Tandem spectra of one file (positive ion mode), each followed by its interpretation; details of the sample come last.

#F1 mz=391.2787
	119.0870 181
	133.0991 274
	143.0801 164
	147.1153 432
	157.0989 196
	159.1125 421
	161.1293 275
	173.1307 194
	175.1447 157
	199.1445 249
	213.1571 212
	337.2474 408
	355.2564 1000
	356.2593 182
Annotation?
Losses from the precursor: 2 H2O to 355.2564, 3 H2O to 337.2474. No confident formula. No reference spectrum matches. Retention time: 4.8 min.

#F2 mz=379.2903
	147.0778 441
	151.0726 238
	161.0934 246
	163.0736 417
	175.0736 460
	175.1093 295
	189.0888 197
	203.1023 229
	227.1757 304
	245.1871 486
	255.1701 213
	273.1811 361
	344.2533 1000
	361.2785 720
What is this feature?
Losses from the precursor: H2O + NH3 to 344.2533. No confident formula. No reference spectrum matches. Retention time: 4.8 min.

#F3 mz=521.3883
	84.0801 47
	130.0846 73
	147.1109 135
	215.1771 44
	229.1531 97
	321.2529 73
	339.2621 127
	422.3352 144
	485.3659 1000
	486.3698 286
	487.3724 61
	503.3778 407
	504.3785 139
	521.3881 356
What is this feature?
Losses from the precursor: H2O to 503.3778, 2 H2O to 485.3659. No confident formula. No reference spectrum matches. Retention time: 4.9 min.

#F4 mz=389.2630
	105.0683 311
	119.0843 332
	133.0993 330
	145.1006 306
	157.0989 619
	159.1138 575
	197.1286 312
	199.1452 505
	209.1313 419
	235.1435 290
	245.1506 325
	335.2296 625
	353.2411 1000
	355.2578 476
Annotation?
Losses from the precursor: 2 H2O to 353.2411. Low-mass fragments fit 145.1006 C11H13+. No confident formula. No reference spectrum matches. Retention time: 4.9 min.

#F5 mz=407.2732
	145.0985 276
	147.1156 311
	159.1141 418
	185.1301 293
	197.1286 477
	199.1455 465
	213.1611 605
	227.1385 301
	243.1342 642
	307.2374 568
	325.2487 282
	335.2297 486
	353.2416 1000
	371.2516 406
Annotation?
Losses from the precursor: 2 H2O to 371.2516, 3 H2O to 353.2416. No confident formula. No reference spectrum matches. Retention time: 4.9 min.

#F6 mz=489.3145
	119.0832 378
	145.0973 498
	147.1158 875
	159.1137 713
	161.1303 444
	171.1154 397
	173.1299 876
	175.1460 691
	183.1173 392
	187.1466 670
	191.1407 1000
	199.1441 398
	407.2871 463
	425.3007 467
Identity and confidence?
Losses from the precursor: CH2O2 + H2O to 425.3007. Low-mass fragments fit 145.0973 C6H13N2O2+. No confident formula. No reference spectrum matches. Retention time: 4.9 min.

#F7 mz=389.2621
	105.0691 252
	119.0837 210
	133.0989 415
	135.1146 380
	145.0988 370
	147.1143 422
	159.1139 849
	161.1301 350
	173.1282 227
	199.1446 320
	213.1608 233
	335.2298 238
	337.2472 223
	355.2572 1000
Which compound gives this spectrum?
Losses from the precursor: 3 H2O to 335.2298. No confident formula. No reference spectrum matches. Retention time: 5.0 min.

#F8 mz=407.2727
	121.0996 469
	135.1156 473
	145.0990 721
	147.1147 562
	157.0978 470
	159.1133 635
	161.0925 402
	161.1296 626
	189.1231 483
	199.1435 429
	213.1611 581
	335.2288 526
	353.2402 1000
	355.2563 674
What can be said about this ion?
Losses from the precursor: 3 H2O to 353.2402. No confident formula. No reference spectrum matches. Retention time: 5.0 min.

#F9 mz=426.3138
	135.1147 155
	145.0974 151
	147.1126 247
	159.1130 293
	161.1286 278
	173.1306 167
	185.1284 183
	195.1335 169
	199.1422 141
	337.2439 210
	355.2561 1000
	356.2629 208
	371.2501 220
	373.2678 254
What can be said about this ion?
Low-mass fragments fit 147.1126 C6H15N2O2+, 145.0974 C6H13N2O2+. No confident formula. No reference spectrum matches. Retention time: 5.0 min.

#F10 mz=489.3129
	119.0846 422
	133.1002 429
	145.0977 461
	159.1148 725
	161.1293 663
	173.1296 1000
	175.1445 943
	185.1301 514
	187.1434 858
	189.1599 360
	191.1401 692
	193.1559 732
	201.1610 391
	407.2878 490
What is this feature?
No confident formula. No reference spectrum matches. Retention time: 5.0 min.

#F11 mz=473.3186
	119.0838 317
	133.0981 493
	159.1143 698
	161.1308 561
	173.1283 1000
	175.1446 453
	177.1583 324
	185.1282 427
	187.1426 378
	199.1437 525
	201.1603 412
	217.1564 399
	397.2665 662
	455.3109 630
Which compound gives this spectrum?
Losses from the precursor: H2O to 455.3109. No confident formula. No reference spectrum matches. Retention time: 5.1 min.

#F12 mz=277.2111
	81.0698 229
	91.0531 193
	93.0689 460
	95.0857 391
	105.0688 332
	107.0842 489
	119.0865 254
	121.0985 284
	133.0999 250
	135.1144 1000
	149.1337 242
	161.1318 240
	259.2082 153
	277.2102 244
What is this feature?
Tentative composition C16H30NaO2+. Estimated probability 0.72. Retention time: 5.2 min.
Peak formulas, by exact mass: 149.1337: C11H17+; 119.0865: C9H11+; 95.0857: C7H11+; 81.0698: C6H9+

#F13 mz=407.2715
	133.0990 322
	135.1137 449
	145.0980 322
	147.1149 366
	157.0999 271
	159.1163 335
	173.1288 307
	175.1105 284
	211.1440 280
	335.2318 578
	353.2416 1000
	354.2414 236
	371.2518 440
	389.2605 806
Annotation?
Losses from the precursor: H2O to 389.2605, 2 H2O to 371.2518, 3 H2O to 353.2416. Low-mass fragments fit 159.1163 C12H15+. No confident formula. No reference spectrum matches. Retention time: 5.2 min.

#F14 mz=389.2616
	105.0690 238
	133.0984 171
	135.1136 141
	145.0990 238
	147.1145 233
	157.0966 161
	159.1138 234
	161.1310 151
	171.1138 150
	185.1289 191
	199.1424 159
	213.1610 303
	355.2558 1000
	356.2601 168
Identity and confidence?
No confident formula. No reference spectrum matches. Retention time: 5.2 min.

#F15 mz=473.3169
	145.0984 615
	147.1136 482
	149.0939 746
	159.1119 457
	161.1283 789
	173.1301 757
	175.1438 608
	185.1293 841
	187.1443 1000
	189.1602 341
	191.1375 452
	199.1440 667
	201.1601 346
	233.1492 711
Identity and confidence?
No confident formula. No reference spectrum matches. Retention time: 5.3 min.

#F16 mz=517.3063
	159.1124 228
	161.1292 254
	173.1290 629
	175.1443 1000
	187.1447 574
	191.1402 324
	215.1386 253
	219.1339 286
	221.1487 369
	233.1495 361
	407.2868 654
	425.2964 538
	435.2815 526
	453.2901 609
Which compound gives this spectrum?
Losses from the precursor: CH2O2 + H2O to 453.2901. No confident formula. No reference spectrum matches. Retention time: 5.3 min.

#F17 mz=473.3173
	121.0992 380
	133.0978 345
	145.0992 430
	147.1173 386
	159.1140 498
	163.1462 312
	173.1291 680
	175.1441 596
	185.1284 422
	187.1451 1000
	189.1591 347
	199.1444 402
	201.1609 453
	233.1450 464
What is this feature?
Tentative composition C31H41N2O2+. Estimated probability 0.56. Retention time: 5.3 min.
Peak formulas, by exact mass: 201.1609: C10H21N2O2+; 199.1444: C10H19N2O2+; 189.1591: C9H21N2O2+; 187.1451: C9H19N2O2+; 185.1284: C9H17N2O2+; 175.1441: C8H19N2O2+; 173.1291: C8H17N2O2+; 159.1140: C7H15N2O2+; 147.1173: C11H15+; 133.0978: C5H13N2O2+

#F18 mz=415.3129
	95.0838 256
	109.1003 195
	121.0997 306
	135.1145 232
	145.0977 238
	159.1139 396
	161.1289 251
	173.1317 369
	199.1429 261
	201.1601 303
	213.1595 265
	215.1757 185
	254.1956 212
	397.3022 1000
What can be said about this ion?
Losses from the precursor: H2O to 397.3022. No confident formula. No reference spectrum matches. Retention time: 5.3 min.

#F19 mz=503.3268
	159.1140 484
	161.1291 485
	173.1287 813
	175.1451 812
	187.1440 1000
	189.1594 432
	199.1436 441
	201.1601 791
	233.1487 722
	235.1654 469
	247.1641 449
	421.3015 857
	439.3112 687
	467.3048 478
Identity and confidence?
Losses from the precursor: 2 H2O to 467.3048, CH2O2 + H2O to 439.3112. No confident formula. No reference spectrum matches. Retention time: 5.4 min.

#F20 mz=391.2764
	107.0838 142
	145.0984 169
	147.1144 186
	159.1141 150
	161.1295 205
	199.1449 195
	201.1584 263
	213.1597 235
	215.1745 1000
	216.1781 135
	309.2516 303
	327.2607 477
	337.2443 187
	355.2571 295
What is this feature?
Losses from the precursor: 2 H2O to 355.2571, 3 H2O to 337.2443, CH2O2 + H2O to 327.2607. No confident formula. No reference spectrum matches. Retention time: 5.4 min.

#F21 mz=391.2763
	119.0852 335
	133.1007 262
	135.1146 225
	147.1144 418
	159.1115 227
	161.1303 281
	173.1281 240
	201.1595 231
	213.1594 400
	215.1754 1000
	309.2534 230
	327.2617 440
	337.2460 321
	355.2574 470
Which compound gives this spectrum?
Losses from the precursor: 2 H2O to 355.2574, 3 H2O to 337.2460, CH2O2 + H2O to 327.2617. Low-mass fragments fit 133.1007 C10H13+, 119.0852 C9H11+. No confident formula. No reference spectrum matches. Retention time: 5.4 min.

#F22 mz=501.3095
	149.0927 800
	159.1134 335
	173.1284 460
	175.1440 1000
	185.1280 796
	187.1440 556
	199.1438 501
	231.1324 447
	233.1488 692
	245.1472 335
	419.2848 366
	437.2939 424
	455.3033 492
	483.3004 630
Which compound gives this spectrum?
Losses from the precursor: H2O to 483.3004, CH2O2 to 455.3033, CH2O2 + H2O to 437.2939. No confident formula. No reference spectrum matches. Retention time: 5.6 min.

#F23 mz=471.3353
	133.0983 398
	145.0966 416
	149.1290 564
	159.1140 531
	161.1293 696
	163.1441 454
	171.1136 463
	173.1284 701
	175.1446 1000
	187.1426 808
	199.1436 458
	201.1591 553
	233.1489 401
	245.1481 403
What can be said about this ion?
Low-mass fragments fit 163.1441 C7H19N2O2+, 145.0966 C6H13N2O2+. No confident formula. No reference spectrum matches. Retention time: 5.7 min.

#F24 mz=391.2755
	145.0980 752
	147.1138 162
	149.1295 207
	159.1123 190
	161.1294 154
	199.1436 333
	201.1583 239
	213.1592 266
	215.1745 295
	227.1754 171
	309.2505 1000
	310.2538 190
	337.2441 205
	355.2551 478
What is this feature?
Losses from the precursor: 2 H2O to 355.2551, 3 H2O to 337.2441. No confident formula. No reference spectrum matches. Retention time: 5.7 min.

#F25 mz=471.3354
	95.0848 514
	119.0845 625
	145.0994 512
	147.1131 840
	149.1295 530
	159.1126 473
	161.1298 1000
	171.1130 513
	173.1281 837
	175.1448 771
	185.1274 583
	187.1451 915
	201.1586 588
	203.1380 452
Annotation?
No confident formula. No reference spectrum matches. Retention time: 5.7 min.

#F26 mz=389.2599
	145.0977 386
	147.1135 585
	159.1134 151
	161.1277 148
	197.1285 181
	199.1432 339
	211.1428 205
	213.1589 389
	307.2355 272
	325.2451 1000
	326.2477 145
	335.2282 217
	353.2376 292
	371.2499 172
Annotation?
Losses from the precursor: H2O to 371.2499, 3 H2O to 335.2282, CH2O2 + H2O to 325.2451. No confident formula. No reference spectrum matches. Retention time: 5.7 min.

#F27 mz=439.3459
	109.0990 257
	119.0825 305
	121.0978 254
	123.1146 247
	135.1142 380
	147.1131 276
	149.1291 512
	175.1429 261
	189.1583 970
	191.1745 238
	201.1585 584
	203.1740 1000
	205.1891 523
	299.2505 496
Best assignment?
No confident formula. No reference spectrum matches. Retention time: 6.0 min.

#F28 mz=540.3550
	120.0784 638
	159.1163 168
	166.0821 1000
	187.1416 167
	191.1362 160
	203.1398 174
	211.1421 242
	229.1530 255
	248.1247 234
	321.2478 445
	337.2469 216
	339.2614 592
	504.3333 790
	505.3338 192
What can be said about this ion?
Losses from the precursor: 2 H2O to 504.3333. Low-mass fragments fit 159.1163 C12H15+. No confident formula. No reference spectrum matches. Retention time: 6.3 min.

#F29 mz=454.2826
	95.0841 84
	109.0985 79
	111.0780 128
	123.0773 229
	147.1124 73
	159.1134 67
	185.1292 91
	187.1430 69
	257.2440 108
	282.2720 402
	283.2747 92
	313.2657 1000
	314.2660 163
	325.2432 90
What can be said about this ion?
Losses from the precursor: C2H8NO4P to 313.2657. Low-mass fragments fit 147.1124 C6H15N2O2+. No confident formula. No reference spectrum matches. Retention time: 6.3 min.

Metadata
Sample origin: Mus musculus
MS platform: impact
Study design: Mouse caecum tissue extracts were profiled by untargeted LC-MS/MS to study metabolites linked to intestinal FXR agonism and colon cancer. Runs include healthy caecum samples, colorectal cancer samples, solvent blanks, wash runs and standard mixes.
Run details: material: caecum tissue; method: C18 RP-UHPLC, Bruker Maxis Impact, positive ESI; extract: methanol-water (1:1); health: healthy
Title: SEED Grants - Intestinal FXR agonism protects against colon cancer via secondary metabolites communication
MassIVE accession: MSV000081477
